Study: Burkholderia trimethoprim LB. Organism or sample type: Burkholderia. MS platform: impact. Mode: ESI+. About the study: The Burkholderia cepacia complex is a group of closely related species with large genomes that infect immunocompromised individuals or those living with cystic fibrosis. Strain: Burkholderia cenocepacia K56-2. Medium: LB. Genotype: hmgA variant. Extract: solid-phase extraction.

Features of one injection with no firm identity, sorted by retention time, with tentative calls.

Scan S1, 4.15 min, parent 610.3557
70.0651;0.24(C4H8N+) 86.0966;0.10(C5H12N+) 87.0556;0.04(C3H7N2O+) 110.0714;0.04(C5H8N3+) 167.0818;0.04(C8H11N2O2+) 183.1497;0.37 184.1086;0.06(C8H14N3O2+) 184.1529;0.05
189.1239;0.06(C8H17N2O3+) 195.0769;0.07(C9H11N2O3+) 211.1447;0.24(C11H19N2O2+) 212.1035;0.38(C9H14N3O3+) 213.1070;0.04 244.1301;0.08(C11H14N7+) 286.1773;0.28(C14H20N7+) 287.1796;0.05
308.1622;0.05(C16H18N7+) 309.1578;0.05 325.1886;0.09 366.1675;0.04(C19H26O7+•) 400.2212;0.04 610.3574;1.00(C28H48N7O8+ precursor)
Assignment: [M+H]+ of C28H47N7O8; a weak lead is CCC(C)C(N)C(=O)N1CCCC1C(=O)NC(CC(N)=O)C(=O)N1CCCC1C(=O)NC(C(=O)NCC(=O)O)C(C)CC or something close to it. (p = 0.52)

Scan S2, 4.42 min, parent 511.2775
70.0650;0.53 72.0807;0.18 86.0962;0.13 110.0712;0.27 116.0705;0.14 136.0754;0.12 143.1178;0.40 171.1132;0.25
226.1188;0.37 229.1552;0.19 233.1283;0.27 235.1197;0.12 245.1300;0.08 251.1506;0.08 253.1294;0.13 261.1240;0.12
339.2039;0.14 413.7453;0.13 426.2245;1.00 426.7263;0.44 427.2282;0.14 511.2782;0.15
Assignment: Fragments with one fitting formula: 171.1132 C8H15N2O2+, 143.1178 C7H15N2O+, 136.0754 C8H10NO+, 116.0705 C5H10NO2+, 110.0712 C5H8N3+, 86.0962 C5H12N+, 72.0807 C4H10N+, 70.0650 C4H8N+. Possible markers: 110.0712 (histidine immonium), 70.0650 (proline immonium).

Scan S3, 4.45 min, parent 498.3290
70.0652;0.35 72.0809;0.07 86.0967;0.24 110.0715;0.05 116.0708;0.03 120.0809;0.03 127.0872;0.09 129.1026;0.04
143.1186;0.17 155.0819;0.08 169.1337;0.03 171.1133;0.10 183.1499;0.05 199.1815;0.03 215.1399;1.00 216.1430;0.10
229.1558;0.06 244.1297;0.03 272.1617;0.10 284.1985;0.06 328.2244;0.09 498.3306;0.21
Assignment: C24H44N5O6+; most likely C24H43N5O6 as [M+H]+. No structure assigned.

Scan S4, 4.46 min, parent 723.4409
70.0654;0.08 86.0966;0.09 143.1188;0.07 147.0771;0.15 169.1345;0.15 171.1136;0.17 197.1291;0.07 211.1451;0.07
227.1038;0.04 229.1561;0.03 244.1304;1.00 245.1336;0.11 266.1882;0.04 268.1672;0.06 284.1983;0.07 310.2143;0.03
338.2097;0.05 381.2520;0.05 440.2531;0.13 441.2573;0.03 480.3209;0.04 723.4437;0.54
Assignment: Fragments with one fitting formula: 86.0966 C5H12N+, 70.0654 C4H8N+.

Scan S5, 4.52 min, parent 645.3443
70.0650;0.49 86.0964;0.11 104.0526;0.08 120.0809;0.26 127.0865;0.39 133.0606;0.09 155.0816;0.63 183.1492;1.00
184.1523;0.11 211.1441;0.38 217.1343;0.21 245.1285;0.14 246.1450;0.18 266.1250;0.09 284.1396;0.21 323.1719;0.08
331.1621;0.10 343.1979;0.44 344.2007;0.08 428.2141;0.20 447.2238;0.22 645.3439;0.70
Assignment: Fragments with one fitting formula: 155.0816 C7H11N2O2+, 127.0865 C6H11N2O+, 86.0964 C5H12N+, 70.0650 C4H8N+. Possible markers: 70.0650 (proline immonium).

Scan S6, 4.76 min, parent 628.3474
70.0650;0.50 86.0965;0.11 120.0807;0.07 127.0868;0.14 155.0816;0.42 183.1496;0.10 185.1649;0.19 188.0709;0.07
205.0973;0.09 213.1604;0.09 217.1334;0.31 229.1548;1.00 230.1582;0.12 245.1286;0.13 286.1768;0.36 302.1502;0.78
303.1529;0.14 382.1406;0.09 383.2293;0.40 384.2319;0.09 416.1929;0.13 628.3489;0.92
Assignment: Fragments with one fitting formula: 155.0816 C7H11N2O2+, 127.0868 C6H11N2O+, 86.0965 C5H12N+, 70.0650 C4H8N+. Possible markers: 70.0650 (proline immonium).

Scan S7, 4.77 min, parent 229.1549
70.0652;1.00(C4H8N+) 71.0689;0.03 213.0871;0.04 229.1544;0.79(C11H21N2O3+ precursor)
Assignment: C11H21N2O3+; most likely C11H20N2O3 as [M+H]+. No structure assigned. (p = 0.75).
Chance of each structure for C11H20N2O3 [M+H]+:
Pro-ile, CCC(C)C(NC(=O)C1CCCN1)C(=O)O (20%)
not listed (80%)

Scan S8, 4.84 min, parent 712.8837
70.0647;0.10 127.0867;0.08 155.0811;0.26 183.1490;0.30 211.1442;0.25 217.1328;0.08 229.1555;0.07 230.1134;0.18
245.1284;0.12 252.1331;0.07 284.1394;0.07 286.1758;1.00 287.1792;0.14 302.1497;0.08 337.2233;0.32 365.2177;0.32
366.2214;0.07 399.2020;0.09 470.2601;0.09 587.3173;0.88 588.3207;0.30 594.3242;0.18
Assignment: Fragments with one fitting formula: 155.0811 C7H11N2O2+, 127.0867 C6H11N2O+, 70.0647 C4H8N+.

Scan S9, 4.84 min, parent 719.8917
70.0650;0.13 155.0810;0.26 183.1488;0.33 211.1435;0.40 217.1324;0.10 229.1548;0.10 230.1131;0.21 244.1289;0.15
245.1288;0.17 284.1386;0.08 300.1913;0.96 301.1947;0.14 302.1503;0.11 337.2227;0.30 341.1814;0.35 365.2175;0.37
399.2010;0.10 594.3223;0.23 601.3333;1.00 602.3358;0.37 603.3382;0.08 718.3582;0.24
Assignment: Fragments with one fitting formula: 155.0810 C7H11N2O2+, 70.0650 C4H8N+.

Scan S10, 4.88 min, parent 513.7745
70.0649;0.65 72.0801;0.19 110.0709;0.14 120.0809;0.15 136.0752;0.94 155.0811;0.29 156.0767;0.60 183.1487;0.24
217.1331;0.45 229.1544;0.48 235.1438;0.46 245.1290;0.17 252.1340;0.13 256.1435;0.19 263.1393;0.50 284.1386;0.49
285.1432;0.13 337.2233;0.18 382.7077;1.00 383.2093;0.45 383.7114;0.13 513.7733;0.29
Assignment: Fragments with one fitting formula: 156.0767 C6H10N3O2+, 155.0811 C7H11N2O2+, 136.0752 C8H10NO+, 110.0709 C5H8N3+, 70.0649 C4H8N+. Possible markers: 136.0752 (tyrosine immonium), 70.0649 (proline immonium).

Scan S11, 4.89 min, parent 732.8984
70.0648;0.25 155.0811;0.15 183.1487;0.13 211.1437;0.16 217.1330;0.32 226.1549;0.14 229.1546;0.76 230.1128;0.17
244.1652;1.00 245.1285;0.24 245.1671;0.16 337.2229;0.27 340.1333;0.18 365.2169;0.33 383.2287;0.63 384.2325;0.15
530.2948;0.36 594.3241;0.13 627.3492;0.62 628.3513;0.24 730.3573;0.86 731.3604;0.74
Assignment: Fragments with one fitting formula: 155.0811 C7H11N2O2+, 70.0648 C4H8N+. Possible markers: 70.0648 (proline immonium).

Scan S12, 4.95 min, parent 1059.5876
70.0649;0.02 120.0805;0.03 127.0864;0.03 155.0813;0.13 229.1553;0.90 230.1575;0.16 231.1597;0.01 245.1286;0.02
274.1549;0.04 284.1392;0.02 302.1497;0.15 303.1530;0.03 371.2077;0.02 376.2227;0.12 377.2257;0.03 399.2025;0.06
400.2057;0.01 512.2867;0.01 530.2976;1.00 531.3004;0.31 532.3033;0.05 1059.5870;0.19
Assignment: Ion formula C54H79N10O12+; adduct and structure open.

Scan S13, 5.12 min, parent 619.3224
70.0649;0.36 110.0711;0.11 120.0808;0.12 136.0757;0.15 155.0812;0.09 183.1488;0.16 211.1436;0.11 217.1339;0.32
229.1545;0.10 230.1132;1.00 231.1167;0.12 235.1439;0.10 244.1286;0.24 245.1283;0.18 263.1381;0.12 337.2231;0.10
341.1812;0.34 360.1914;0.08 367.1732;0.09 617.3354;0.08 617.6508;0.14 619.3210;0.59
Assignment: Fragments with one fitting formula: 155.0812 C7H11N2O2+, 136.0757 C8H10NO+, 110.0711 C5H8N3+, 70.0649 C4H8N+. Possible markers: 136.0757 (tyrosine immonium), 70.0649 (proline immonium).

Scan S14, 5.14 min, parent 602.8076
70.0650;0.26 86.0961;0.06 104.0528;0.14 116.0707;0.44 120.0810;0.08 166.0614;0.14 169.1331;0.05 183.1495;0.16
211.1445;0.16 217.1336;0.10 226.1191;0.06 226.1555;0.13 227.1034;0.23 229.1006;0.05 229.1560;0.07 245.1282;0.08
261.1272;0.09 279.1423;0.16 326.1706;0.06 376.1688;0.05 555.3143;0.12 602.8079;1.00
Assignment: Fragments with one fitting formula: 169.1331 C9H17N2O+, 116.0707 C5H10NO2+, 86.0961 C5H12N+, 70.0650 C4H8N+. Possible markers: 70.0650 (proline immonium).

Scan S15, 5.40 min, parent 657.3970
70.0651;0.22(C4H8N+) 72.0806;0.07(C4H10N+) 86.0965;0.05(C5H12N+) 126.0550;0.07(C6H8NO2+) 129.1023;0.03 169.1332;0.05(C9H17N2O+) 171.1494;0.18(C9H19N2O+) 187.1441;0.07(C9H19N2O2+)
195.1129;0.06(C10H15N2O2+) 197.1290;0.07(C10H17N2O2+) 199.1440;0.22(C10H19N2O2+) 200.1454;0.03 217.1332;0.04 244.1297;0.07(C10H18N3O4+) 245.1291;0.04(C14H17N2O2+) 263.1390;0.92(C14H19N2O3+)
264.1422;0.13 360.1920;1.00(C19H26N3O4+) 361.1952;0.19 362.2030;0.03 459.2607;0.10(C24H35N4O5+) 657.3967;0.60(C34H53N6O7+ precursor)
Assignment: [M+H]+ of C34H52N6O7; a weak lead is CC(C)C(N)C(=O)NC(C(=O)NC(C(=O)N1CCCC1C(=O)N1CCCC1C(=O)NC(Cc1ccccc1)C(=O)O)C(C)C)C(C)C or something close to it. (p = 0.70).
Chance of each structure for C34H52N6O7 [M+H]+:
CC(C)C(N)C(=O)NC(C(=O)NC(C(=O)N1CCCC1C(=O)N1CCCC1C(=O)NC(Cc1ccccc1)C(=O)O)C(C)C)C(C)C (70%)
not listed (30%)
